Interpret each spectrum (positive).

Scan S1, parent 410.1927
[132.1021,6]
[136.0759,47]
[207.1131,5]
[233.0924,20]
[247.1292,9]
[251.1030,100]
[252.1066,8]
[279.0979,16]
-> [M+H]+ of C19H27N3O7; a weak lead is Asp-Tyr-Ile, CCC(C)C(NC(=O)C(Cc1ccc(O)cc1)NC(=O)C(N)CC(=O)O)C(=O)O or something close to it. Class: Polypeptides. Estimated probability 0.52. Observed at 2.3 min.
Peak formulas, by exact mass: 132.1021: C6H14NO2+; 136.0759: C8H10NO+; 207.1131: C11H15N2O2+; 233.0924: C12H13N2O3+; 247.1292: C10H19N2O5+; 251.1030: C12H15N2O4+; 279.0979: C13H15N2O5+
Ranked candidates for C19H27N3O7 [M+H]+: Asp-Tyr-Leu, CC(C)CC(NC(=O)C(Cc1ccc(O)cc1)NC(=O)C(N)CC(=O)O)C(=O)O: 0.27; Asp-Tyr-Ile, CCC(C)C(NC(=O)C(Cc1ccc(O)cc1)NC(=O)C(N)CC(=O)O)C(=O)O: 0.17; other: 0.56

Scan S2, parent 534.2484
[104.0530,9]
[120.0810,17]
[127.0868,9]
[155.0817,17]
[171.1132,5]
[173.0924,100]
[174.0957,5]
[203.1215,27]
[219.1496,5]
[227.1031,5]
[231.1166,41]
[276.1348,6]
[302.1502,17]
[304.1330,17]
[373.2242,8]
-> By mass alone: 173.0924 C7H13N2O3+, 155.0817 C7H11N2O2+, 127.0868 C6H11N2O+, 120.0810 C8H10N+. Often a marker: 120.0810 (phenylalanine immonium); isomers are possible. Formula candidates: C23H40N3O9S+ 0.26. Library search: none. Observed at 2.3 min.

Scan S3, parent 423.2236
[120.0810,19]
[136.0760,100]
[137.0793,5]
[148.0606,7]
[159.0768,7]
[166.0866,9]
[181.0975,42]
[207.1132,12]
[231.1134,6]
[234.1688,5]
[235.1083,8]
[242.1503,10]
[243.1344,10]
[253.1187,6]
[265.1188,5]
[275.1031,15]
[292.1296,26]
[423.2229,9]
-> [M+H]+ of C20H30N4O6; a weak lead is Tyr-Gln-Leu, CC(C)CC(NC(=O)C(CCC(N)=O)NC(=O)C(N)Cc1ccc(O)cc1)C(=O)O or something close to it. Class: Carboxylic acids and derivatives. Estimated probability 0.52. Observed at 2.3 min.
Peak formulas, by exact mass: 120.0810: C8H10N+; 136.0760: C8H10NO+; 148.0606: C5H10NO4+; 159.0768: C6H11N2O3+; 166.0866: C9H12NO2+; 181.0975: C9H13N2O2+; 207.1132: C11H15N2O2+; 231.1134: C13H15N2O2+; 235.1083: C12H15N2O3+; 242.1503: C11H20N3O3+; 243.1344: C11H19N2O4+; 253.1187: C12H17N2O4+; 265.1188: C13H17N2O4+; 275.1031: C14H15N2O4+; 292.1296: C14H18N3O4+; 423.2229: precursor
Ranked candidates for C20H30N4O6 [M+H]+: Tyr-Gln-Leu, CC(C)CC(NC(=O)C(CCC(N)=O)NC(=O)C(N)Cc1ccc(O)cc1)C(=O)O: 0.34; Tyr-Gln-Ile, CCC(C)C(NC(=O)C(CCC(N)=O)NC(=O)C(N)Cc1ccc(O)cc1)C(=O)O: 0.11; other: 0.55

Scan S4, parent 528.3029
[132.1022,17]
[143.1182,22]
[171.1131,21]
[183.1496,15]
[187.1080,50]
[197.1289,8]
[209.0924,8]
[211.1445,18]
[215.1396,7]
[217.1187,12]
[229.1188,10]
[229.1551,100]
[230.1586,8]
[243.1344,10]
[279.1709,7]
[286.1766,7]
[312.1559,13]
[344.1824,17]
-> Likely formula C24H41N5O8 ([M+H]+, ion C24H42N5O8+). Estimated probability 0.82. Observed at 2.4 min.
Peak formulas, by exact mass: 132.1022: C6H14NO2+; 143.1182: C7H15N2O+; 171.1131: C8H15N2O2+; 183.1496: C10H19N2O+; 187.1080: C8H15N2O3+; 197.1289: C10H17N2O2+; 209.0924: C10H13N2O3+; 211.1445: C11H19N2O2+; 215.1396: C10H19N2O3+; 217.1187: C9H17N2O4+; 229.1188: C10H17N2O4+; 229.1551: C11H21N2O3+; 243.1344: C11H19N2O4+; 279.1709: C15H23N2O3+; 286.1766: C13H24N3O4+; 312.1559: C14H22N3O5+; 344.1824: C15H26N3O6+

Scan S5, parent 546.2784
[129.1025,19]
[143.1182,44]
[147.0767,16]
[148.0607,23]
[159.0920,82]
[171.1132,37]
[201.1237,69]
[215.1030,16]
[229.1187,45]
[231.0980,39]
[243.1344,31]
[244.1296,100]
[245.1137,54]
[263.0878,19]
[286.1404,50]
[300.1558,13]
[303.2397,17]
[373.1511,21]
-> By mass alone: 171.1132 C8H15N2O2+, 159.0920 C10H11N2+, 148.0607 C5H10NO4+, 147.0767 C5H11N2O3+, 143.1182 C7H15N2O+, 129.1025 C6H13N2O+. Often a marker: 159.0920 (tryptophan immonium); isomers are possible. Formula candidates: C23H40N5O10+ 0.14. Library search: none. Observed at 2.4 min.

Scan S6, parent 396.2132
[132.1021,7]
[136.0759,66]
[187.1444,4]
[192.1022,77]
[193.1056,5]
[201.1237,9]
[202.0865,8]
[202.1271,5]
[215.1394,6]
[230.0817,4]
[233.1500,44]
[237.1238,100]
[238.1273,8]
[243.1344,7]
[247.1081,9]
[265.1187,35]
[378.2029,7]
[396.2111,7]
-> [M+H]+ of C19H29N3O6; a weak lead is Tyr-Leu-Thr, CC(C)CC(NC(=O)C(N)Cc1ccc(O)cc1)C(=O)NC(C(=O)O)C(C)O or something close to it. Estimated probability 0.51. Observed at 2.4 min.
Peak formulas, by exact mass: 132.1021: C6H14NO2+; 136.0759: C8H10NO+; 187.1444: C9H19N2O2+; 192.1022: C11H14NO2+; 201.1237: C9H17N2O3+; 202.0865: C12H12NO2+; 215.1394: C10H19N2O3+; 233.1500: C10H21N2O4+; 237.1238: C12H17N2O3+; 243.1344: C11H19N2O4+; 247.1081: C13H15N2O3+; 265.1187: C13H17N2O4+; 378.2029: C19H28N3O5+; 396.2111: precursor

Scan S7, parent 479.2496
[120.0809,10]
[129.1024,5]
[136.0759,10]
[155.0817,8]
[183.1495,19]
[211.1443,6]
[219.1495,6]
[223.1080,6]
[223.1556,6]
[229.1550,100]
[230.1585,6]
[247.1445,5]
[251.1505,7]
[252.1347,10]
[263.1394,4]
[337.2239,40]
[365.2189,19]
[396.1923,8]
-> By mass alone: 155.0817 C7H11N2O2+, 136.0759 C8H10NO+, 120.0809 C8H10N+. No formula scored well. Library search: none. Observed at 2.4 min.

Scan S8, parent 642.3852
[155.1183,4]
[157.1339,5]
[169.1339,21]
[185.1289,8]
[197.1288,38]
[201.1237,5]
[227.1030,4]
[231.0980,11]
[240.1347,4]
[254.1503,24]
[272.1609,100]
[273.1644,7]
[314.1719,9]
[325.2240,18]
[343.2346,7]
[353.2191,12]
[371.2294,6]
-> By mass alone: 169.1339 C9H17N2O+, 157.1339 C8H17N2O+. No formula scored well. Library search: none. Observed at 2.4 min.

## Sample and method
Organism: Streptomyces sp.
Acquired on: Q Exactive
Preparation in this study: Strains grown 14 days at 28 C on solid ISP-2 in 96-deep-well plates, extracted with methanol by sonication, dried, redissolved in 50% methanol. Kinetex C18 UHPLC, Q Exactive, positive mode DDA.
Sample metadata: time: 14 days; material: culture extract; extract: methanol; method: C18 reversed phase, positive mode DDA, Q Exactive; medium: ISP-2 agar
Project: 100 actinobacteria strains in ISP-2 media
